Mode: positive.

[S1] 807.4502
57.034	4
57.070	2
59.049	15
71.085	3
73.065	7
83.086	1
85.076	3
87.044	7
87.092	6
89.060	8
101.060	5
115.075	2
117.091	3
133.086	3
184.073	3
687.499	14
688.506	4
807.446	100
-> Fragments with one fitting formula: 133.086 C6H13O3+, 117.091 C6H13O2+, 115.075 C6H11O2+, 101.060 C5H9O2+, 89.060 C4H9O2+, 87.092 C4H11N2+, 87.044 C4H7O2+, 85.076 C4H9N2+, 83.086 C6H11+, 73.065 C4H9O+, 71.085 C5H11+, 59.049 C3H7O+, 57.070 C4H9+, 57.034 C3H5O+. Formula: undetermined. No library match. Observed at 553 s.

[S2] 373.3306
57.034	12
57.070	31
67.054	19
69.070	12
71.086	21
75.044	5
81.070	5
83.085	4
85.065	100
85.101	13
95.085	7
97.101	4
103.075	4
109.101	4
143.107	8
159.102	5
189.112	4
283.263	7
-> A weak lead: MG 19:0, C22H44O4, [M+H]+. Observed at 520 s.
Peak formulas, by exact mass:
283.263: C18H35O2+ (C4H10O2 lost)
159.102: C8H15O3+
143.107: C8H15O2+
103.075: C5H11O2+
97.101: C7H13+
95.085: C7H11+
85.101: C6H13+
85.065: C5H9O+
83.085: C6H11+
81.070: C6H9+
75.044: C3H7O2+
71.086: C5H11+
69.070: C5H9+
67.054: C5H7+
57.070: C4H9+
57.034: C3H5O+

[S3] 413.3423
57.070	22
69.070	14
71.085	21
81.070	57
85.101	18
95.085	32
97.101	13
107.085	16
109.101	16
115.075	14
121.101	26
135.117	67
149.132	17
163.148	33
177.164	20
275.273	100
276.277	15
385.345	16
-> Candidate ion formulas, none certain: C28H45O2+ (96% of fragment height). Under C28H45O2+: fragments: 385.345 C27H45O+, 275.273 C20H35+, 177.164 C13H21+, 163.148 C12H19+, 149.132 C11H17+, 135.117 C10H15+, 121.101 C9H13+, 115.075 C6H11O2+, 109.101 C8H13+, 107.085 C8H11+, 97.101 C7H13+, 95.085 C7H11+, 85.101 C6H13+, 81.070 C6H9+, 71.085 C5H11+, 69.070 C5H9+, 57.070 C4H9+. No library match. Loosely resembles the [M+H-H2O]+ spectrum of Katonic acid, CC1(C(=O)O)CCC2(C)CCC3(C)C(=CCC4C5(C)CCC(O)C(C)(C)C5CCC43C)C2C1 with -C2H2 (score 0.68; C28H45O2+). Observed at 529 s.

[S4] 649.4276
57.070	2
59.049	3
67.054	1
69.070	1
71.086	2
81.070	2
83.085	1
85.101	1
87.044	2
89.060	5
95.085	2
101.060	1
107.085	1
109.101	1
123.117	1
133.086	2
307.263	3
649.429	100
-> Ion C32H66KO10+, likely [M+K]+ of C32H66O10; structure open. Another ion of the same compound would help confirm this. Observed at 481 s.
Peak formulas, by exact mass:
649.429: C32H66KO10+ (precursor)
307.263: C20H35O2+
133.086: C6H13O3+
123.117: C9H15+
109.101: C8H13+
107.085: C8H11+
101.060: C5H9O2+
95.085: C7H11+
89.060: C4H9O2+
87.044: C4H7O2+
85.101: C6H13+
83.085: C6H11+
81.070: C6H9+
71.086: C5H11+
69.070: C5H9+
67.054: C5H7+
59.049: C3H7O+
57.070: C4H9+

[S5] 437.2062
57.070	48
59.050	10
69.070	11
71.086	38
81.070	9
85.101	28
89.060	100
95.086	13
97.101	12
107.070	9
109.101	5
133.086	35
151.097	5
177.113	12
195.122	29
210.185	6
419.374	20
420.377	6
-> Candidate ion formulas, none certain: C25H29N2O5+ (89% of fragment height). Top candidate: [M+H]+ of C25H28N2O5. Under C25H29N2O5+: peaks explained: 195.122 C8H19O5+, 151.097 C6H15O4+, 109.101 C8H13+, 107.070 C4H11O3+, 97.101 C7H13+, 95.086 C7H11+, 85.101 C6H13+, 81.070 C6H9+, 71.086 C5H11+, 69.070 C5H9+, 59.050 C3H7O+, 57.070 C4H9+. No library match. Observed at 537 s.

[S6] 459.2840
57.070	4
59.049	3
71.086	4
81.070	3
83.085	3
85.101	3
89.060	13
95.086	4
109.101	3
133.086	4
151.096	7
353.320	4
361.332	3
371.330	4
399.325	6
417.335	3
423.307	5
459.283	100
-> Mass differences fit HCl to 423.307. Fragments with one fitting formula: 151.096 C6H15O4+, 133.086 C6H13O3+, 109.101 C8H13+, 95.086 C7H11+, 89.060 C4H9O2+, 85.101 C6H13+, 83.085 C6H11+, 81.070 C6H9+, 71.086 C5H11+, 59.049 C3H7O+, 57.070 C4H9+. Formula: undetermined. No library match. Observed at 507 s.

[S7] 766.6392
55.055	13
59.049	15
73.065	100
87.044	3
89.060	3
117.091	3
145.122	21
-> Fragments with one fitting formula: 145.122 C8H17O2+, 73.065 C4H9O+, 59.049 C3H7O+, 55.055 C4H7+. Formula: undetermined. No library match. Observed at 554 s.

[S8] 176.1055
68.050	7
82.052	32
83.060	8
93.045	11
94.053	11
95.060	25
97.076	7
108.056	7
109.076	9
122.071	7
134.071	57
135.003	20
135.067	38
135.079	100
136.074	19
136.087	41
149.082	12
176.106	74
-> Fragments with one fitting formula: 149.082 C7H9N4+, 136.087 C7H10N3+, 135.067 C6H7N4+, 134.071 C7H8N3+, 122.071 C6H8N3+, 109.076 C6H9N2+, 108.056 C5H6N3+, 68.050 C4H6N+. Formula: undetermined. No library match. Observed at 720 s.

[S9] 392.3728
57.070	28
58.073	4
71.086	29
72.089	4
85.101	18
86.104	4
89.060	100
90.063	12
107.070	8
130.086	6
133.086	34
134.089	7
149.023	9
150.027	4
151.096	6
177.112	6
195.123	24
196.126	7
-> Tentatively 2-[2-(2-hexadecoxyethoxy)ethoxy]ethanol, CCCCCCCCCCCCCCCCOCCOCCOCCO or a related isomer (C22H46O4, [M+NH4]+). Observed at 488 s.
Peak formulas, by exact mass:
151.096: C6H15O4+
107.070: C4H11O3+
85.101: C6H13+
71.086: C5H11+
57.070: C4H9+
Chance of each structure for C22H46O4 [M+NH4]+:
2-[2-(2-hexadecoxyethoxy)ethoxy]ethanol, CCCCCCCCCCCCCCCCOCCOCCOCCO, p=68%
other, p=32%

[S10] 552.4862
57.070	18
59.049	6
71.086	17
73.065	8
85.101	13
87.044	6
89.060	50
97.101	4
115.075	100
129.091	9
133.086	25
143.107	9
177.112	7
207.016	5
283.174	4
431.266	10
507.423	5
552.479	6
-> Fragments with one fitting formula: 143.107 C8H15O2+, 133.086 C6H13O3+, 129.091 C7H13O2+, 115.075 C6H11O2+, 89.060 C4H9O2+, 87.044 C4H7O2+, 85.101 C6H13+, 73.065 C4H9O+, 71.086 C5H11+, 59.049 C3H7O+, 57.070 C4H9+. Formula: undetermined. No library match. Observed at 528 s.

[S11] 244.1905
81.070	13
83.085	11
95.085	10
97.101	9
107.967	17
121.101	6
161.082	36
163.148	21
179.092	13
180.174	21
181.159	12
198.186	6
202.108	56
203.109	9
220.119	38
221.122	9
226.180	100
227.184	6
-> Ion C13H26NO3+, likely [M+H]+ of C13H25NO3; structure open. Observed at 720 s.
Peak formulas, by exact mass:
226.180: C13H24NO2+ (H2O lost)
198.186: C12H24NO+ (CH2O2 lost)
181.159: C12H21O+ (CH5NO2 lost)
180.174: C12H22N+ (CH2O2 + H2O lost)
163.148: C12H19+ (CH7NO3 lost)
121.101: C9H13+ (C4H13NO3 lost)
97.101: C7H13+ (C6H13NO3 lost)
95.085: C7H11+ (C6H15NO3 lost)
83.085: C6H11+ (C7H15NO3 lost)
81.070: C6H9+ (C7H17NO3 lost)
Chance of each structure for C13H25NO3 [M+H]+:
13-amino-13-oxotridecanoic acid, NC(=O)CCCCCCCCCCCC(=O)O (in silico), p=13%
12-formamidododecanoic acid, O=CNCCCCCCCCCCCC(=O)O, p=3%
other, p=84%

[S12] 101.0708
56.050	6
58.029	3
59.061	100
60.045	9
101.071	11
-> Ion C4H9N2O+, likely [M+H]+ of C4H8N2O; structure open. Observed at 585 s.
Peak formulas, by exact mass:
101.071: C4H9N2O+ (precursor)
60.045: C2H6NO+ (C2H3N lost)
59.061: C2H7N2+ (C2H2O lost)
56.050: C3H6N+ (CH3NO lost)

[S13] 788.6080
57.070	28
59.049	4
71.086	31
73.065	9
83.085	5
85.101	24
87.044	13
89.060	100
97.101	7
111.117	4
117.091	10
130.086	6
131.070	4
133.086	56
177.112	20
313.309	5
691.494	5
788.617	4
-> Tentatively CCCCCCCCCCCCCCCCOCCOCCOCCOCCOCCOCCOCCOCCOCCOCCOCCOCCO or a related isomer (C40H82O13, [M+NH4]+). Likely class: Organooxygen compounds. Observed at 515 s.
Peak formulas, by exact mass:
788.617: C40H86NO13+ (precursor)
313.309: C20H41O2+
177.112: C8H17O4+
133.086: C6H13O3+
117.091: C6H13O2+
97.101: C7H13+
89.060: C4H9O2+
87.044: C4H7O2+
85.101: C6H13+
83.085: C6H11+
73.065: C4H9O+
71.086: C5H11+
59.049: C3H7O+
57.070: C4H9+
Chance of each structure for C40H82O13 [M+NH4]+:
CCCCCCCCCCCCCCCCOCCOCCOCCOCCOCCOCCOCCOCCOCCOCCOCCOCCO, p=38%
CCCCCCCCC(CCCCCC)COCCOCCOCCOCCOCCOCCOCCOCCOCCOCCOCCOCCO, p=5%
CCCCCCCCCCCCC(CC)COCCOCCOCCOCCOCCOCCOCCOCCOCCOCCOCCOCCO, p=4%
other, p=53%

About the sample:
Source given for the study: built environment
MS platform: Q Exactive
Sample: material: linoleum surface swab; setting: research building; extract: 50% ethanol; method: C18 positive ESI Q Exactive Plus; surface location: floor_by_exit
Title: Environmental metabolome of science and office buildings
Tags: built environment
Accession: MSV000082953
